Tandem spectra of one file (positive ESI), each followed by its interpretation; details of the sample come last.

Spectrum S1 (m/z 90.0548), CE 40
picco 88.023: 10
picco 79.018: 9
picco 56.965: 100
Ion formula probably C3H8NO2+. This spectrum alone may not be enough to confirm it. Some main peaks are unassigned, so the spectrum may be mixed. The spectrum may be mixed. Elutes at 134 s.

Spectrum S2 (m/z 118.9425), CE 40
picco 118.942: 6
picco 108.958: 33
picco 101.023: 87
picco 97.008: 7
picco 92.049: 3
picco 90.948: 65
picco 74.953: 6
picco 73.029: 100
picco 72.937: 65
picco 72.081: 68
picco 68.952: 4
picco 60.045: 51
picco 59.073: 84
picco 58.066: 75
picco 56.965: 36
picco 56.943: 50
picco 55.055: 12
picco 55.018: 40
Probably not a sample metabolite as such: iron adduct ion, FeCH3O3+. This scan alone may not settle the call. Elutes at 137 s.

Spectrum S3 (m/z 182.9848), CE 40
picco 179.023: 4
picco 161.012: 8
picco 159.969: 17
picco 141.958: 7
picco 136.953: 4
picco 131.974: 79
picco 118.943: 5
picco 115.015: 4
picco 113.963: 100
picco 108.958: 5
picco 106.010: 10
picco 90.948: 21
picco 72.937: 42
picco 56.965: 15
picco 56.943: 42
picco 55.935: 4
Likely inorganic or metal-containing ion. Elutes at 138 s.

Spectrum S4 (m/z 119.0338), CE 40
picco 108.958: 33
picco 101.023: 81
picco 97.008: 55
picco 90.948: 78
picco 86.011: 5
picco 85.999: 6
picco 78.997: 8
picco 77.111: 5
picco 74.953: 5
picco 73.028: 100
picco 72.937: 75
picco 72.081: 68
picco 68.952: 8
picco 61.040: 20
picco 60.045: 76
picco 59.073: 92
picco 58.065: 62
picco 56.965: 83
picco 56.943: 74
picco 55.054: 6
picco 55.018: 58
Tentatively Succinic acid, O=C(O)CCC(=O)O (C4H6O4, [M+H]+). The spectrum may be mixed. Elutes at 138 s.

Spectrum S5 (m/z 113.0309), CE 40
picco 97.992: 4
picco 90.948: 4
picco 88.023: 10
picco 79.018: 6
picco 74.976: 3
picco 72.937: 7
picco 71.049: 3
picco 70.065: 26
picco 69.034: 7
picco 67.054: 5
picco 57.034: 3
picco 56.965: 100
Not annotated. Elutes at 139 s.

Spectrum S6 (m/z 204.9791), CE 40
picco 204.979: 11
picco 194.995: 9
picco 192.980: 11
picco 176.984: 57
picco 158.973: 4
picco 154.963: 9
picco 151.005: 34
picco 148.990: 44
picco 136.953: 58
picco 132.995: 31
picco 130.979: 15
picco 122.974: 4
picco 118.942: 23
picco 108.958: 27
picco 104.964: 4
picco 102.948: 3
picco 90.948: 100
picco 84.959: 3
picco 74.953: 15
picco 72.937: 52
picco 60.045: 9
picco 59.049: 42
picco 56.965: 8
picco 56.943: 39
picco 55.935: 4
Likely inorganic or metal-containing ion. Elutes at 139 s.

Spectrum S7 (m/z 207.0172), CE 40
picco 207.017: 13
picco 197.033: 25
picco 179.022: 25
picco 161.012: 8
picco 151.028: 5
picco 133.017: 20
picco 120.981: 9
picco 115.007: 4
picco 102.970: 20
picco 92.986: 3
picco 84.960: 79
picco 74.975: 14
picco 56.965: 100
Probably not a sample metabolite as such: calcium adduct ion, CaC5H11O6+. Elutes at 140 s.

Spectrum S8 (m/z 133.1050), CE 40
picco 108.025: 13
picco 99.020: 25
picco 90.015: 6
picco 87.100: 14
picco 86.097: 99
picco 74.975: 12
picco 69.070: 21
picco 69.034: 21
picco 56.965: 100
Composition C6H14NO2+; not identified further. What was isolated is the M+1 isotope of that ion. The spectrum may be mixed. Elutes at 140 s.

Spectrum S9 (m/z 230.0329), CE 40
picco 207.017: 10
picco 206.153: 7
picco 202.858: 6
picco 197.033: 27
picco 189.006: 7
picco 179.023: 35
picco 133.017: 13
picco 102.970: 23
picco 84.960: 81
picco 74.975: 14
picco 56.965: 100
Probably not a sample metabolite as such: calcium adduct ion, CaC7H12NO5+. Elutes at 141 s.

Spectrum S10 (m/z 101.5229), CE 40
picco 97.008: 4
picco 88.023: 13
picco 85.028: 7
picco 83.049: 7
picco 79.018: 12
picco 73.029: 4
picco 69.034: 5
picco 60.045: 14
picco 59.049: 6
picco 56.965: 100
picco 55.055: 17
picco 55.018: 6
Unknown. The spectrum may be mixed. Elutes at 141 s.

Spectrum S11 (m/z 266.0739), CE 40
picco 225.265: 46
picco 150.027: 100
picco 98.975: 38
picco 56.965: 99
Ion formula probably C9H13N3NaO5+. Some main peaks are unassigned, so the spectrum may be mixed. Elutes at 142 s.

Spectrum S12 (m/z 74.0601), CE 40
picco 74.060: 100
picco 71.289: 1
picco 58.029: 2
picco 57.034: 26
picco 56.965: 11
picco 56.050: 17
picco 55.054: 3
Likely formula C3H7NO ([M+H]+, ion C3H8NO+). Elutes at 142 s.
Annotated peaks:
74.060 C3H8NO+ precursor
58.029 C2H4NO+ loss of CH4
57.034 C3H5O+ loss of NH3
56.050 C3H6N+ loss of H2O
Candidates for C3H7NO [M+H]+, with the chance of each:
Aminoacetone, CC(=O)CN, p=43%
Propanamide, CCC(N)=O, p=4%
3-Aminopropanal, NCCC=O, p=3%
not listed, p=50%

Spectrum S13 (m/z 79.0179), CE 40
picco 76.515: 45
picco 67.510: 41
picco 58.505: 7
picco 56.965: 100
Ion formula probably C5H3O+. Possibly formed in the source. Some main peaks are unassigned, so the spectrum may be mixed. Elutes at 143 s.

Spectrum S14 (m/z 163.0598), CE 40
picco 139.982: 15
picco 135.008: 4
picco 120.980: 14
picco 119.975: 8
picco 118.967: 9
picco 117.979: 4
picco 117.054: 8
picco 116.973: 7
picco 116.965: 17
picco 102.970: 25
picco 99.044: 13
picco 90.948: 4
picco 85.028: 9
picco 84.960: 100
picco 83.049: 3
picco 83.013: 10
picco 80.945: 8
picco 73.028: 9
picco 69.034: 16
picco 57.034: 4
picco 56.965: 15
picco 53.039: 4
Ion formula probably C6H11O5+. Some main peaks are unassigned, so the spectrum may be mixed. Elutes at 144 s.

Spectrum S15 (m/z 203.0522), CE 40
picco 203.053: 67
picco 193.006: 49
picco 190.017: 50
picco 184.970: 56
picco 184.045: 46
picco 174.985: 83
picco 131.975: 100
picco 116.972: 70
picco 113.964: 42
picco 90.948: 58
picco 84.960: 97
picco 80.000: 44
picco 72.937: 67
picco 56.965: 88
Likely inorganic or metal-containing ion. This scan alone may not settle the call. Elutes at 144 s.

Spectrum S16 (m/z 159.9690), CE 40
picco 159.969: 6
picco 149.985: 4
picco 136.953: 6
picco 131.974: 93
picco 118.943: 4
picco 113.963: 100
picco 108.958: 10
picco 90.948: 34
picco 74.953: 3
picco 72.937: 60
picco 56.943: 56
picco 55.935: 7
Likely inorganic or metal-containing ion. Elutes at 145 s.

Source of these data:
Species: Canis lupus familiaris
Acquired on: Thermo Q Exactive Orbitrap
Material: serum
This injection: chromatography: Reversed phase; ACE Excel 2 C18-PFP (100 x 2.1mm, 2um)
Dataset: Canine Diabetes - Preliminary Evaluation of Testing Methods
